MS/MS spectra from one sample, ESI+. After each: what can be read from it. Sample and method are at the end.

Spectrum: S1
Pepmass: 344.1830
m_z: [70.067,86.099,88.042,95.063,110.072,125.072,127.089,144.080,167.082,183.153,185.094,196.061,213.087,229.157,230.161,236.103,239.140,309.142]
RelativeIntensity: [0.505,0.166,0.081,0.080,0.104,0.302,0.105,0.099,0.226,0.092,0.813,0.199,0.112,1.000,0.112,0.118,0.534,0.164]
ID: [M+H]+ of C15H25N3O6; a weak lead is Asp-Pro-Ile, CCC(C)C(NC(=O)C1CCCN1C(=O)C(N)CC(=O)O)C(=O)O or something close to it. Estimated probability 0.51. Retention 79 s.
Peak assignments: 239.140: C12H19N2O3+; 229.157: C11H21N2O3+; 196.061: C9H10NO4+; 185.094: C8H13N2O3+; 167.082: C8H11N2O2+; 125.072: C6H9N2O+; 110.072: C5H8N3+; 70.067: C4H8N+
Structure candidates for C15H25N3O6 [M+H]+, most likely first: Asp-Pro-Ile, CCC(C)C(NC(=O)C1CCCN1C(=O)C(N)CC(=O)O)C(=O)O (0.16); Asp-Pro-Leu, CC(C)CC(NC(=O)C1CCCN1C(=O)C(N)CC(=O)O)C(=O)O (0.12); none of these (0.72)

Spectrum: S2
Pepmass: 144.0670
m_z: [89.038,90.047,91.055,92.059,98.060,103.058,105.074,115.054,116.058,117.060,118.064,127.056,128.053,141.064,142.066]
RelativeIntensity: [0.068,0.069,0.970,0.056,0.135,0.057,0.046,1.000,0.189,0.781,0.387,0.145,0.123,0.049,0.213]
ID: Fragments with one fitting formula: 91.055 C7H7+. Possible markers: 91.055 (benzyl or tropylium). Formula: undetermined. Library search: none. Retention 66 s.

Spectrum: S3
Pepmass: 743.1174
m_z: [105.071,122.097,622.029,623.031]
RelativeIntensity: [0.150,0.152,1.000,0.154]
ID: Fragments with one fitting formula: 122.097 C8H12N+, 105.071 C8H9+. Formula: undetermined. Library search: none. Retention 43 s.

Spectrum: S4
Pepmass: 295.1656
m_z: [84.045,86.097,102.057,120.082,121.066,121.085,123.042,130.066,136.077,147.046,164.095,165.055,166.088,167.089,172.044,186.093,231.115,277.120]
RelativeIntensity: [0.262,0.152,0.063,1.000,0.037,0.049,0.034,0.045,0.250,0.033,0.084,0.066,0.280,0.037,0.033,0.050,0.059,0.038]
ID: Fragments with one fitting formula: 120.082 C8H10N+, 102.057 C4H8NO2+, 86.097 C5H12N+, 84.045 C4H6NO+. Possible markers: 120.082 (phenylalanine immonium), 86.097 (leucine or isoleucine immonium), 84.045 (glutamate or glutamine fragment). Tentative formulas, best first: C15H23N2O4+ (87% of fragment height). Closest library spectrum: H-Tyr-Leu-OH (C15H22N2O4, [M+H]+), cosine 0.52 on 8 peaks; too weak to name it. Retention 68 s.

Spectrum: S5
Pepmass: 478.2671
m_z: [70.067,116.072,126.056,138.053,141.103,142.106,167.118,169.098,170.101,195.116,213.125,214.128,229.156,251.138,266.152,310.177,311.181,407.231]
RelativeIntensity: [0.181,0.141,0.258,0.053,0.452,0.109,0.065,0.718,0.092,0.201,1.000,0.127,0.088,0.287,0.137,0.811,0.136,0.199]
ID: Likely CC(N)C(=O)N1CCCC1C(=O)N1CCCC1C(=O)N1CCCC1C(=O)N1CCCC1C(=O)O or a close isomer (C23H35N5O6, [M+H]+). Class: Polypeptides. Estimated probability 0.73. Retention 52 s.
Peak assignments: 407.231: C20H31N4O5+; 310.177: C15H24N3O4+; 266.152: C13H20N3O3+; 251.138: C8H19N4O5+; 229.156: C11H21N2O3+; 213.125: C10H17N2O3+; 195.116: C10H15N2O2+; 169.098: C8H13N2O2+; 167.118: C9H15N2O+; 141.103: C7H13N2O+; 126.056: C6H8NO2+; 116.072: C5H10NO2+; 70.067: C4H8N+
Structure candidates for C23H35N5O6 [M+H]+, most likely first: CC(N)C(=O)N1CCCC1C(=O)N1CCCC1C(=O)N1CCCC1C(=O)N1CCCC1C(=O)O (0.73); none of these (0.27)

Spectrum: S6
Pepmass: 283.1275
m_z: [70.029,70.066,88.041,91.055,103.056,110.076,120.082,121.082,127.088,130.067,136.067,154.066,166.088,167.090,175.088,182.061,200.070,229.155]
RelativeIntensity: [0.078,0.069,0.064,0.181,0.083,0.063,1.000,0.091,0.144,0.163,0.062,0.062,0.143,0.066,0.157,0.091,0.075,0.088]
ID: Likely gamma-Glutamylleucine, CC(C)CC(NC(=O)CCC(N)C(=O)O)C(=O)O or a close isomer (C11H20N2O5, [M+Na]+). Class: Carboxylic acids and derivatives. Another ion of the same compound would help confirm this. Estimated probability 0.83. Retention 73 s.
Peak assignments: 175.088: C10H11N2O+; 166.088: C9H12NO2+; 154.066: C11H8N+; 130.067: C9H8N+; 127.088: C6H11N2O+; 120.082: C8H10N+; 103.056: C8H7+; 91.055: C7H7+; 88.041: C3H6NO2+; 70.066: C4H8N+; 70.029: C3H4NO+

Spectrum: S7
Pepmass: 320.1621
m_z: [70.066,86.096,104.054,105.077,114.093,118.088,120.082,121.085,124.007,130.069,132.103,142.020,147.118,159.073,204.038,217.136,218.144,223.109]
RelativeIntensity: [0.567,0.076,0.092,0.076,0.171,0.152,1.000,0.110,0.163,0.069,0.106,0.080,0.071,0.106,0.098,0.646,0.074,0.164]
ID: Best ion formula, uncertain: C16H22N3O4+. Estimated probability 0.58. Retention 66 s.
Peak assignments: 223.109: C11H15N2O3+; 217.136: C13H17N2O+; 147.118: C11H15+; 132.103: C6H14NO2+; 120.082: C8H10N+; 118.088: C5H12NO2+; 114.093: C6H12NO+; 86.096: C5H12N+; 70.066: C4H8N+
Structure candidates for C16H21N3O4 [M+H]+, most likely first: Pro-Phe-Gly, O=C(O)CNC(=O)C(Cc1ccccc1)NC(=O)C1CCCN1 (0.30); Phe-Pro-Gly, NC(Cc1ccccc1)C(=O)N1CCCC1C(=O)NCC(=O)O (0.11); Pro-Gly-Phe, O=C(CNC(=O)C1CCCN1)NC(Cc1ccccc1)C(=O)O (0.05); none of these (0.54)

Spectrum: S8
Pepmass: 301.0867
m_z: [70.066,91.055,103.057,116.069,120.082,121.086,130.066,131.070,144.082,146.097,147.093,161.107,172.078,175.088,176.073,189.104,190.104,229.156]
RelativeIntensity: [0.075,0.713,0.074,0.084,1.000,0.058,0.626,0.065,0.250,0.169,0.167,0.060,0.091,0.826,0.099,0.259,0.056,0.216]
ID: Fragments with one fitting formula: 147.093 C9H11N2+, 144.082 C10H10N+, 130.066 C9H8N+, 120.082 C8H10N+, 91.055 C7H7+, 70.066 C4H8N+. Possible markers: 130.066 (indole methylene), 120.082 (phenylalanine immonium), 91.055 (benzyl or tropylium). Tentative formulas, best first: C12H17N2O5S+ (83% of fragment height). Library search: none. Retention 77 s.

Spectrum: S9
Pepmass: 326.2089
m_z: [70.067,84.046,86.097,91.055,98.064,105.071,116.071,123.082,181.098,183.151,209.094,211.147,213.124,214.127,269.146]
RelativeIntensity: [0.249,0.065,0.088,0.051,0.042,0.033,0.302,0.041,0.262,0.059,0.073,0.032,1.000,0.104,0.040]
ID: [M+H]+ of C16H27N3O4; a weak lead is Ile-Pro-Pro, CCC(C)C(N)C(=O)N1CCCC1C(=O)N1CCCC1C(=O)O or something close to it. Class: Polypeptides. Estimated probability 0.52. Retention 50 s.
Peak assignments: 213.124: C10H17N2O3+; 209.094: C10H13N2O3+; 183.151: C10H19N2O+; 181.098: C9H13N2O2+; 123.082: C8H11O+; 116.071: C5H10NO2+; 91.055: C7H7+; 86.097: C5H12N+; 84.046: C4H6NO+; 70.067: C4H8N+
Structure candidates for C16H27N3O4 [M+H]+, most likely first: Ile-Pro-Pro, CCC(C)C(N)C(=O)N1CCCC1C(=O)N1CCCC1C(=O)O (0.17); Leu-Pro-Pro, CC(C)CC(N)C(=O)N1CCCC1C(=O)N1CCCC1C(=O)O (0.17); none of these (0.66)

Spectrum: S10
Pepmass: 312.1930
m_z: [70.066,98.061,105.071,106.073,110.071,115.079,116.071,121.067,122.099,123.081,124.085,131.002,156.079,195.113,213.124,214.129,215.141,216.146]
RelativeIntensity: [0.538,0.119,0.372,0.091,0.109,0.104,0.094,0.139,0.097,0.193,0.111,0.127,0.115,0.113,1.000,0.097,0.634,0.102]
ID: Likely Val-pro-pro, CC(C)C(N)C(=O)N1CCCC1C(=O)N1CCCC1C(=O)O or a close isomer (C15H25N3O4, [M+H]+). Estimated probability 0.76. Retention 49 s.
Peak assignments: 215.141: C10H19N2O3+; 213.124: C10H17N2O3+; 195.113: C10H15N2O2+; 156.079: C6H10N3O2+; 123.081: C8H11O+; 121.067: C8H9O+; 116.071: C5H10NO2+; 110.071: C5H8N3+; 105.071: C8H9+; 98.061: C5H8NO+; 70.066: C4H8N+
Structure candidates for C15H25N3O4 [M+H]+, most likely first: Val-pro-pro, CC(C)C(N)C(=O)N1CCCC1C(=O)N1CCCC1C(=O)O (0.47); Pro-Pro-Val, CC(C)C(NC(=O)C1CCCN1C(=O)C1CCCN1)C(=O)O (0.06); Pro-Val-Pro, CC(C)C(NC(=O)C1CCCN1)C(=O)N1CCCC1C(=O)O (0.04); none of these (0.43)

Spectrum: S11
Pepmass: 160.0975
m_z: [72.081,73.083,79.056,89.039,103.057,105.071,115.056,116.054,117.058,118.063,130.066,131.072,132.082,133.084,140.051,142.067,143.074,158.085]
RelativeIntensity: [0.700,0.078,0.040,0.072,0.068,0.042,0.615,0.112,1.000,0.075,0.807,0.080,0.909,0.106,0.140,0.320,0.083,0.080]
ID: Ion C7H14NO3+, likely [M+H]+ of C7H13NO3; structure open. Much of the strong signal is not assigned to this ion. Retention 63 s.

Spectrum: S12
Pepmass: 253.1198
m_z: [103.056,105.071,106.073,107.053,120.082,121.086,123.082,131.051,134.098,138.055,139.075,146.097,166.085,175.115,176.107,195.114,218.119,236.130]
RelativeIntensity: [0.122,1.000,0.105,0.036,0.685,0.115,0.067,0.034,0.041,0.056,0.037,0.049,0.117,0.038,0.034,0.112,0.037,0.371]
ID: Ion C12H17N2O4+, likely [M+H]+ of C12H16N2O4; structure open. Class: Carboxylic acids and derivatives. Estimated probability 0.81. Retention 53 s.
Peak assignments: 195.114: C10H15N2O2+; 146.097: C10H12N+; 134.098: C9H12N+; 123.082: C8H11O+; 120.082: C8H10N+; 105.071: C8H9+; 103.056: C8H7+

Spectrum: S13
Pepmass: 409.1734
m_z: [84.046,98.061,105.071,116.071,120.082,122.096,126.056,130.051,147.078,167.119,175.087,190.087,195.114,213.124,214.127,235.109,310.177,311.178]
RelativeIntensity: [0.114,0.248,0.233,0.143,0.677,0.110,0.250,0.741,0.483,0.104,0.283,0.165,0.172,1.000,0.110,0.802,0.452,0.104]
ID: Likely Asp-Phe-Gln, NC(=O)CCC(NC(=O)C(Cc1ccccc1)NC(=O)C(N)CC(=O)O)C(=O)O or a close isomer (C18H24N4O7, [M+H]+). Estimated probability 0.72. Retention 44 s.
Peak assignments: 310.177: C15H24N3O4+; 235.109: C12H15N2O3+; 213.124: C10H17N2O3+; 195.114: C10H15N2O2+; 190.087: C11H12NO2+; 175.087: C10H11N2O+; 167.119: C9H15N2O+; 147.078: C5H11N2O3+; 130.051: C5H8NO3+; 126.056: C6H8NO2+; 120.082: C8H10N+; 116.071: C5H10NO2+; 105.071: C8H9+; 98.061: C5H8NO+; 84.046: C4H6NO+
Structure candidates for C18H24N4O7 [M+H]+, most likely first: Asp-Phe-Gln, NC(=O)CCC(NC(=O)C(Cc1ccccc1)NC(=O)C(N)CC(=O)O)C(=O)O (0.72); Phe-Asp-Gln, NC(=O)CCC(NC(=O)C(CC(=O)O)NC(=O)C(N)Cc1ccccc1)C(=O)O (0.04); none of these (0.24)

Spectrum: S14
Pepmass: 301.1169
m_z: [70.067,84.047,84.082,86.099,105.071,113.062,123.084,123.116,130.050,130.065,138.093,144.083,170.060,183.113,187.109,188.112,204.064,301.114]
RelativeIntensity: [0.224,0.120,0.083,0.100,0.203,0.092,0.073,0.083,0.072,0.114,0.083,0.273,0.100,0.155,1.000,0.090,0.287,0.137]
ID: [M+Na]+ of C14H18N2O4; a weak lead is tyrosyl-proline, NC(Cc1ccc(O)cc1)C(=O)N1CCCC1C(=O)O or something close to it. Another ion of the same compound would help confirm this. Estimated probability 0.54. Retention 47 s.
Peak assignments: 204.064: C9H11NNaO3+; 170.060: C11H8NO+; 138.093: C8H12NO+; 130.065: C9H8N+; 130.050: C5H8NO3+; 105.071: C8H9+; 84.082: C5H10N+; 70.067: C4H8N+

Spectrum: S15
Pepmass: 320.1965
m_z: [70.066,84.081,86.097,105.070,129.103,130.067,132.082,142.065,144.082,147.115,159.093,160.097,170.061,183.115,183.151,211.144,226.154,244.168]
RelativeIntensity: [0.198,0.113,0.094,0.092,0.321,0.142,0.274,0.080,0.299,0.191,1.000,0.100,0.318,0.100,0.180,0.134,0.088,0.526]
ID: Fragments with one fitting formula: 159.093 C10H11N2+, 144.082 C10H10N+, 132.082 C9H10N+, 130.067 C9H8N+, 86.097 C5H12N+, 84.081 C5H10N+, 70.066 C4H8N+. Possible markers: 159.093 (tryptophan immonium), 70.066 (proline immonium). Formula: undetermined. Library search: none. Retention 52 s.

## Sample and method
Source given for the study: Homo sapiens
MS platform: maXis
Sample: method: C18 RP-UHPLC, positive polarity, Bruker maXis Impact; extract: ethanol; material: pork.salami
Title: CIAO C18-LC-MS/MS Positive Polarity
